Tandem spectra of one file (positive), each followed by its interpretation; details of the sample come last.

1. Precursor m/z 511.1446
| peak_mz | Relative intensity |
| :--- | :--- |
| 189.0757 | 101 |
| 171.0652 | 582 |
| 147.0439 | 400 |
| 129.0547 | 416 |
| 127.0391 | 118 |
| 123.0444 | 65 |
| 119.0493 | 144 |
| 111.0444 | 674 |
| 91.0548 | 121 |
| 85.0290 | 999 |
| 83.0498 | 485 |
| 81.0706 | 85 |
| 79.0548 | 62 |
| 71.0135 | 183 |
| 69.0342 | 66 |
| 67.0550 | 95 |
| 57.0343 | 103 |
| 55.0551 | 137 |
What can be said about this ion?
Peaks explained: 171.0652 C8H11O4+, 111.0444 C6H7O2+, 85.0290 C4H5O2+. Tentative composition C23H27O13+. Collision energy 27.5.

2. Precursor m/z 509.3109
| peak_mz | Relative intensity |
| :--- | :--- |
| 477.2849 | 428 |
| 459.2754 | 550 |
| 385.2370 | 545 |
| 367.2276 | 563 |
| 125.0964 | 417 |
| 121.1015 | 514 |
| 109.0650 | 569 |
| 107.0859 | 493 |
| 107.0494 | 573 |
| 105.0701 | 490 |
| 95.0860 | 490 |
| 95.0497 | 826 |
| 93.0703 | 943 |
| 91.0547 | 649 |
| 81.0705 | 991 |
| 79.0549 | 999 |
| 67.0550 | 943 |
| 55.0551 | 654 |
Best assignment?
Main product ions: 95.0497 C6H7O+, 93.0703 C7H9+, 81.0705 C6H9+, 79.0549 C6H7+, 67.0550 C5H7+, 55.0551 C4H7+. Tentative composition C28H45O8+. Collision energy 27.5.

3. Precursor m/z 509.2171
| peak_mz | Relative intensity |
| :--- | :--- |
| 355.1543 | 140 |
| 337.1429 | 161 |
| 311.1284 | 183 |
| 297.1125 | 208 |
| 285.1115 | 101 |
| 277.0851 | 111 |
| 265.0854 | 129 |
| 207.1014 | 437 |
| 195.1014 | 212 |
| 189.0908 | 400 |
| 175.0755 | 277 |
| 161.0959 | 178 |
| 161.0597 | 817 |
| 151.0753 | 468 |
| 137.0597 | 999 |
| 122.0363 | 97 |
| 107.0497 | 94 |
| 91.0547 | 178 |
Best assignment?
Fragments: 161.0597 C10H9O2+, 137.0597 C8H9O2+. C29H33O8+; most likely C29H32O8 as [M+H]+. No structure assigned. Collision energy 27.5.

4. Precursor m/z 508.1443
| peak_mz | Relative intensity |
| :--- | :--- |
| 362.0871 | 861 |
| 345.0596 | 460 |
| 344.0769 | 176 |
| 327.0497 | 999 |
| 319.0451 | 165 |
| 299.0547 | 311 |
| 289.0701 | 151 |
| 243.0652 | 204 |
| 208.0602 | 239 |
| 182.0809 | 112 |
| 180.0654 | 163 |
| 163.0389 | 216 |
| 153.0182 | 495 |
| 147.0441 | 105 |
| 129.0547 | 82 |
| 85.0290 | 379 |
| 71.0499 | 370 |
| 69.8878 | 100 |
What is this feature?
Fragment formulas: 362.0871 C17H16NO8+, 327.0497 C17H11O7+, 153.0182 C7H5O4+. Tentative composition C23H26NO12+. Collision energy 27.5.

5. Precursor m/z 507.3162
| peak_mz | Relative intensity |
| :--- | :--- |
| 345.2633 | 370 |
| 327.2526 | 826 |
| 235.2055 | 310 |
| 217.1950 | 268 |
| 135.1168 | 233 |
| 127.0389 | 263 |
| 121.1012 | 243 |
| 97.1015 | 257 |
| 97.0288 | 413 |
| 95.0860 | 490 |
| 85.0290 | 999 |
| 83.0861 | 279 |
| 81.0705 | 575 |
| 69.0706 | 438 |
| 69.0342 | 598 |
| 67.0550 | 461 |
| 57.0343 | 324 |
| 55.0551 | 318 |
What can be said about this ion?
Peaks explained: 327.2526 C19H35O4+, 95.0860 C7H11+, 85.0290 C4H5O2+, 81.0705 C6H9+, 69.0342 C4H5O+, 67.0550 C5H7+. Tentative composition C25H47O10+. Collision energy 27.5.

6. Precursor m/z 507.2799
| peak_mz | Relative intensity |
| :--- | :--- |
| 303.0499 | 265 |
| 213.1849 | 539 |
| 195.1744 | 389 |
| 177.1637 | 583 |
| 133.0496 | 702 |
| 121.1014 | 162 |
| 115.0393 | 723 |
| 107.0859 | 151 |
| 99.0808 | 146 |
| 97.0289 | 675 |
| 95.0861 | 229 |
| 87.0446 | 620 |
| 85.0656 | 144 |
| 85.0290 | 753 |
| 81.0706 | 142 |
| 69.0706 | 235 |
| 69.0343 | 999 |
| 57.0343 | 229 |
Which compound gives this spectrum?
Assigned ions: 85.0290 C4H5O2+, 69.0343 C4H5O+. C24H43O11+; most likely C24H42O11 as [M+H]+. No structure assigned. Collision energy 27.5.

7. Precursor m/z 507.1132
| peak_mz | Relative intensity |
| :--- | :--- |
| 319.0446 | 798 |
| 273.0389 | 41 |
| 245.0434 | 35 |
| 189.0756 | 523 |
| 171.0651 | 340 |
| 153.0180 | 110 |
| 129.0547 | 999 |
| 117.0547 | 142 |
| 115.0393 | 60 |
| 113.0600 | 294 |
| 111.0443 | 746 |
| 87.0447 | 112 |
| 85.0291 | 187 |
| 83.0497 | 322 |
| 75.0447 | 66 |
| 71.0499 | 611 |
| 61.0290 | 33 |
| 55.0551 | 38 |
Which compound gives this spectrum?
Peaks explained: 319.0446 C15H11O8+, 129.0547 C6H9O3+, 111.0443 C6H7O2+, 71.0499 C4H7O+. Tentatively CC(=O)OC1C(O)C(C)OC(Oc2c(-c3cc(O)c(O)c(O)c3)oc3cc(O)cc(O)c3c2=O)C1O or a related isomer (C23H22O13, [M+H]+). Likely class: Flavonoids. Collision energy 27.5.

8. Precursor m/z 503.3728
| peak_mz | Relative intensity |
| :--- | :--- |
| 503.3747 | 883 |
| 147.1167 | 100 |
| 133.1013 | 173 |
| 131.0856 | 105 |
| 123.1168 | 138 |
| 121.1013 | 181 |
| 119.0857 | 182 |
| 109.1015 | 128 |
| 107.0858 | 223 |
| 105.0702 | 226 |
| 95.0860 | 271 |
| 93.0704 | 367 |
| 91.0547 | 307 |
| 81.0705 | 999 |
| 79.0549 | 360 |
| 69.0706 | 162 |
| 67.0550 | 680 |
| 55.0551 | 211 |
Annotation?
Assigned ions: 93.0704 C7H9+, 81.0705 C6H9+, 67.0550 C5H7+. Tentative composition C31H51O5+. Collision energy 27.5.

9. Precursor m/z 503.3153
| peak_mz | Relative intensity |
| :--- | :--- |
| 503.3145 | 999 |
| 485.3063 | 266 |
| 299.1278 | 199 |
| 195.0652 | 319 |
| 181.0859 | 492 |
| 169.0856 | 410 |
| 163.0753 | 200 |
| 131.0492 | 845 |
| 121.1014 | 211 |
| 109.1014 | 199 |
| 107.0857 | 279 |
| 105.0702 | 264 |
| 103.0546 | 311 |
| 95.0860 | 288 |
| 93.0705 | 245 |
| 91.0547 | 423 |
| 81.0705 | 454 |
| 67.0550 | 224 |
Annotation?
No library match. No confident formula. Losses from the precursor: H2O to 485.3063. Low-mass fragments fit 103.0546 C8H7+, 95.0860 C7H11+, 91.0547 C7H7+. Collision energy 27.5.

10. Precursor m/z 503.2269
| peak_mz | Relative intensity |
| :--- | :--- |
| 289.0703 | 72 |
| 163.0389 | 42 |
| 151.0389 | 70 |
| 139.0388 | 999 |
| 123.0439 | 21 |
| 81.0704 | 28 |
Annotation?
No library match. Formula candidates: C27H35O9+ (76% of fragment height). The first would be C27H34O9 as [M+H]+. Under C27H35O9+: assigned ions: 289.0703 C15H13O6+, 163.0389 C9H7O3+, 151.0389 C8H7O3+, 139.0388 C7H7O3+. Collision energy 27.5.

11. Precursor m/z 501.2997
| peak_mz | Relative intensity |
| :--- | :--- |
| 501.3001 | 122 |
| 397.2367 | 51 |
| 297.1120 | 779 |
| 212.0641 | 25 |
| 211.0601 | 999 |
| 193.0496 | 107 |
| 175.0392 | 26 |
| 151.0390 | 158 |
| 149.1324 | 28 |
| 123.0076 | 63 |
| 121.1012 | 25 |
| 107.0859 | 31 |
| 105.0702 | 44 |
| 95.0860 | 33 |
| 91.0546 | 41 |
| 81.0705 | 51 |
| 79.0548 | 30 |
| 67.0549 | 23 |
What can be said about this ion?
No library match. Formula candidates: C25H45N2O6S+ (87% of fragment height). Collision energy 27.5.

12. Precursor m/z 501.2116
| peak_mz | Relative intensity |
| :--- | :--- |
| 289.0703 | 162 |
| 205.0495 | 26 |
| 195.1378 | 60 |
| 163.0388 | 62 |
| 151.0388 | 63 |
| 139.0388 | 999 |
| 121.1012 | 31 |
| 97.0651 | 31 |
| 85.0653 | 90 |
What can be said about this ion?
Peaks explained: 289.0703 C15H13O6+, 139.0388 C7H7O3+. Tentative composition C27H33O9+. Collision energy 27.5.

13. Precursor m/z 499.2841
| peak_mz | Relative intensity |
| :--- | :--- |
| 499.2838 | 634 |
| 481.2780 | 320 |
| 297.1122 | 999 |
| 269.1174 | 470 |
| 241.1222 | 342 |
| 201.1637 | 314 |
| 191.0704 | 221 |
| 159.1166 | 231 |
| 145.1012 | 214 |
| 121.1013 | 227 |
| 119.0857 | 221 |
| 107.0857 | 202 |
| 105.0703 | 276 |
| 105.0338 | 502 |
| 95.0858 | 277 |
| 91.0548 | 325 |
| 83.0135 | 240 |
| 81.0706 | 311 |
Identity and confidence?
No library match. Formula candidates: C33H39O4+ (81% of fragment height). Low-mass fragments fit 105.0703 C8H9+, 95.0858 C7H11+, 91.0548 C7H7+. Collision energy 27.5.

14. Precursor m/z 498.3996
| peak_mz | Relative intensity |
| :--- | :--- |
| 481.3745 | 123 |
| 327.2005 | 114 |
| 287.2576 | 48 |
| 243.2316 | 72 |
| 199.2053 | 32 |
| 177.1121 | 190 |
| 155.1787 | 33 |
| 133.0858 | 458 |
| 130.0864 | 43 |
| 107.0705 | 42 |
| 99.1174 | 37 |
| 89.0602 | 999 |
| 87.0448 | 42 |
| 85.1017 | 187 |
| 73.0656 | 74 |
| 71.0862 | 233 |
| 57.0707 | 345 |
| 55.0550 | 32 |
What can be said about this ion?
Assigned ions: 133.0858 C6H13O3+, 89.0602 C4H9O2+, 57.0707 C4H9+. Tentatively CCCCCCCCCCCOCCOCCOCCOCCOCCOCCOCCO or a related isomer (C25H52O8, [M+NH4]+). Collision energy 27.5.
Candidates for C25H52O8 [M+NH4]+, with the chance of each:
  CCCCCCCCCCOCC(C)OCCOCCOCCOCCOCCOCCO (0.30)
  CCCCCCCCCCCOCCOCCOCCOCCOCCOCCOCCO (0.12)
  none of these (0.58)

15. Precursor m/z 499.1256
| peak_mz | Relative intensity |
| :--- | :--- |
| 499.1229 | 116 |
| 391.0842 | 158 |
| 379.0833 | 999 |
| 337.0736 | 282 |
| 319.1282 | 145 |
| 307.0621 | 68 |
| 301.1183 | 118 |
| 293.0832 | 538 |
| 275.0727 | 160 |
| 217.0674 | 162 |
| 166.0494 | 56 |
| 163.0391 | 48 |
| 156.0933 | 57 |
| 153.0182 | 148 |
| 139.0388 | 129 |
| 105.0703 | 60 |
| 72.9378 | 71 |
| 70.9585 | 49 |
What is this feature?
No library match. No confident formula. Losses from the precursor: C6H10O5 to 337.0736. Low-mass fragments fit 139.0388 C7H7O3+, 105.0703 C8H9+. Collision energy 27.5.

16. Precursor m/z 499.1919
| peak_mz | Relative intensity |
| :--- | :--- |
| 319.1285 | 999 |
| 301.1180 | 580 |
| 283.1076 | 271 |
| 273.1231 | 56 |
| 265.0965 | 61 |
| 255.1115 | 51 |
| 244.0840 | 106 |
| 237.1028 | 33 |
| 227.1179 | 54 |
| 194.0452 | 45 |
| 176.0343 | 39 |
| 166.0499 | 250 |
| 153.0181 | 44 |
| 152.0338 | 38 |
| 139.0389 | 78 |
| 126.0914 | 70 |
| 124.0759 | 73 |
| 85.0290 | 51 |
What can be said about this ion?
Fragments: 319.1285 C16H19N2O5+, 301.1180 C16H17N2O4+, 166.0499 C8H8NO3+, 139.0389 C7H7O3+. C22H31N2O11+; most likely C22H30N2O11 as [M+H]+. No structure assigned. Collision energy 27.5.

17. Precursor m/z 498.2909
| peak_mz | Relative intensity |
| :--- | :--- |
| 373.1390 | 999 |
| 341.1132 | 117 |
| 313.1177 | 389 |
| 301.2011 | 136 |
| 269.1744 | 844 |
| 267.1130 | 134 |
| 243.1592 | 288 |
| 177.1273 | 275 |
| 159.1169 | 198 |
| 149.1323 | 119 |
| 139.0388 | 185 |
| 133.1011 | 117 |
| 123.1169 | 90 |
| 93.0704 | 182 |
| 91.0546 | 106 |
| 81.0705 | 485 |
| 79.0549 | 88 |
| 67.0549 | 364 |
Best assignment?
Assigned ions: 269.1744 C15H25O4+, 81.0705 C6H9+. C22H44NO11+; most likely C22H40O11 as [M+NH4]+. No structure assigned. Collision energy 27.5.

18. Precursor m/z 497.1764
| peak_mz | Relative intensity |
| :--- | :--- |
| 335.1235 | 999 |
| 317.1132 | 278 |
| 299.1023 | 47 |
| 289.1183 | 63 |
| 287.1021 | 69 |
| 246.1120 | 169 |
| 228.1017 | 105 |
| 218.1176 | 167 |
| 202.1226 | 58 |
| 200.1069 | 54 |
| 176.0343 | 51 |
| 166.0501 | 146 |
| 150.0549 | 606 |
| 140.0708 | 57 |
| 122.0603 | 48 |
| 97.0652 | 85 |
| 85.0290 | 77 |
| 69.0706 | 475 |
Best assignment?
Fragments: 335.1235 C16H19N2O6+, 317.1132 C16H17N2O5+, 150.0549 C8H8NO2+, 69.0706 C5H9+. C22H29N2O11+; most likely C22H28N2O11 as [M+H]+. No structure assigned. Collision energy 27.5.

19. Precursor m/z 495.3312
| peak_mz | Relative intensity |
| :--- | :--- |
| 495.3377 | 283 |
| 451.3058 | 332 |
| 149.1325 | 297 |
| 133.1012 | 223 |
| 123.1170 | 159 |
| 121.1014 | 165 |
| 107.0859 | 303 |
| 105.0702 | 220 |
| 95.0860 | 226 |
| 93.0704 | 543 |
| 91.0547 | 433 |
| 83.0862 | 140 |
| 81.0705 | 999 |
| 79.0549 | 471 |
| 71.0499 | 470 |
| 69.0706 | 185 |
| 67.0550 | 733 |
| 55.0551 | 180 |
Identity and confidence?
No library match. No confident formula. Low-mass fragments fit 107.0859 C8H11+, 93.0704 C7H9+, 91.0547 C7H7+. Collision energy 27.5.

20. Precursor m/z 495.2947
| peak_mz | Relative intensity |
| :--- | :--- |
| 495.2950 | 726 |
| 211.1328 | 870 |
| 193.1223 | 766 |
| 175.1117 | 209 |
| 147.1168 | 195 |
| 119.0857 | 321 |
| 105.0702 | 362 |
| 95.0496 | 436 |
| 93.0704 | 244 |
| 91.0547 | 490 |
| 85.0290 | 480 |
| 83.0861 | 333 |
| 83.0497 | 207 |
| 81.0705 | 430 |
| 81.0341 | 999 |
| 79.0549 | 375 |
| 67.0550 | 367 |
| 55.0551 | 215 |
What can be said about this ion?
Fragments: 211.1328 C12H19O3+, 193.1223 C12H17O2+, 95.0496 C6H7O+, 91.0547 C7H7+, 85.0290 C4H5O2+, 81.0341 C5H5O+. Tentative composition C27H43O8+. Collision energy 27.5.

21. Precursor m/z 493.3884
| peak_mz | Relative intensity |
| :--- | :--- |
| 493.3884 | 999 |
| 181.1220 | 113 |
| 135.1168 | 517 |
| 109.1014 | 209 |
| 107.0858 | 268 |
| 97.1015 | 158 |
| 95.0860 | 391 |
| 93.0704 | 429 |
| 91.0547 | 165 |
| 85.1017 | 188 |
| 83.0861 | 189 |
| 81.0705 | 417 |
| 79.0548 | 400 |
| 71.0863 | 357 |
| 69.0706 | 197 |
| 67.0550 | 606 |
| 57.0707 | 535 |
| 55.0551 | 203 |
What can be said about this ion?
Peaks explained: 135.1168 C10H15+, 93.0704 C7H9+, 81.0705 C6H9+, 79.0548 C6H7+, 67.0550 C5H7+, 57.0707 C4H9+. Tentative composition C30H53O5+. Collision energy 27.5.

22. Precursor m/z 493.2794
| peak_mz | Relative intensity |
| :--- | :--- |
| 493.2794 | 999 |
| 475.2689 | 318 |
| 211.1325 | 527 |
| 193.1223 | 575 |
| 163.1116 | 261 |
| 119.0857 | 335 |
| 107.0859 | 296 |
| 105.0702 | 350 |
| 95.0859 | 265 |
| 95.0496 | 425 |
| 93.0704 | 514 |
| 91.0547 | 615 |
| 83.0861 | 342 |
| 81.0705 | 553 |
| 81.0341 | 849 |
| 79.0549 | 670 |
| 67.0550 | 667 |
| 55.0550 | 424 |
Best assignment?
Fragments: 81.0341 C5H5O+, 79.0549 C6H7+. Tentative composition C27H41O8+. Collision energy 27.5.

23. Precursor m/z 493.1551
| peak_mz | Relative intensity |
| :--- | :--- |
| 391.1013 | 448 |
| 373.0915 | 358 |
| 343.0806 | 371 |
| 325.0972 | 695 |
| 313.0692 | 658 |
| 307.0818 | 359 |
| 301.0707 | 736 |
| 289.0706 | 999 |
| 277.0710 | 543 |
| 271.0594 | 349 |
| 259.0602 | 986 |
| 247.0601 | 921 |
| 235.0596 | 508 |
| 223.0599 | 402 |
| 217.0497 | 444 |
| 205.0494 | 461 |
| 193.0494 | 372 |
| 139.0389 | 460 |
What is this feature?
Main product ions: 259.0602 C14H11O5+, 247.0601 C13H11O5+. C20H29O14+; most likely C20H28O14 as [M+H]+. No structure assigned. Likely class: Organooxygen compounds. Collision energy 27.5.
Candidates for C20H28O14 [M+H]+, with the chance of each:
  CC(=O)c1c(O)c(C2OC(CO)C(O)C(O)C2O)c(O)c(C2OC(CO)C(O)C(O)C2O)c1O (0.49)
  none of these (0.51)

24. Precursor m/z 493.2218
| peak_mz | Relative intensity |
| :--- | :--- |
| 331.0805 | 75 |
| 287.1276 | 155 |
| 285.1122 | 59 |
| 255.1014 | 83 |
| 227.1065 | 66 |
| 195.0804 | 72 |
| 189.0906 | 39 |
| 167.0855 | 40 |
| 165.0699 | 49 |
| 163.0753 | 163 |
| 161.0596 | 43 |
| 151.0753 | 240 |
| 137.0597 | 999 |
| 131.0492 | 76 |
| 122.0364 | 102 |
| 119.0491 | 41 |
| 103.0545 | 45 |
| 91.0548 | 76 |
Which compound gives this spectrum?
Peaks explained: 287.1276 C17H19O4+, 255.1014 C16H15O3+, 163.0753 C10H11O2+, 151.0753 C9H11O2+, 137.0597 C8H9O2+, 91.0548 C7H7+. Tentative composition C29H33O7+. Collision energy 27.5.

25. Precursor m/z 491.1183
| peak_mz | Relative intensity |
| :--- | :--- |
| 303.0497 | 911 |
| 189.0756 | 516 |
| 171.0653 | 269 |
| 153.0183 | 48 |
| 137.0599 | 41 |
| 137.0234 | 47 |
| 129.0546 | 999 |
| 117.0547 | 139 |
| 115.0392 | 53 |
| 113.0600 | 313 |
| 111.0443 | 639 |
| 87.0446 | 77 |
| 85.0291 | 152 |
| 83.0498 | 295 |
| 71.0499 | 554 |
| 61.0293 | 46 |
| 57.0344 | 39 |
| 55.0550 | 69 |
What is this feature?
Fragments: 303.0497 C15H11O7+, 189.0756 C8H13O5+, 129.0546 C6H9O3+, 113.0600 C6H9O2+, 111.0443 C6H7O2+, 71.0499 C4H7O+. Tentatively CC(=O)OC1C(C)OC(Oc2c(-c3ccc(O)c(O)c3)oc3cc(O)cc(O)c3c2=O)C(O)C1O or a related isomer (C23H22O12, [M+H]+). Collision energy 27.5.
Candidates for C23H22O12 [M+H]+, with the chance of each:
  CC(=O)OC1C(C)OC(Oc2c(-c3ccc(O)c(O)c3)oc3cc(O)cc(O)c3c2=O)C(O)C1O (0.35)
  none of these (0.65)

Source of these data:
Source given for the study: Morella rubra
Acquired on: Q Exactive
Dataset: Reference metabolome of Morella rubra, several tissues, redundant spectra removed
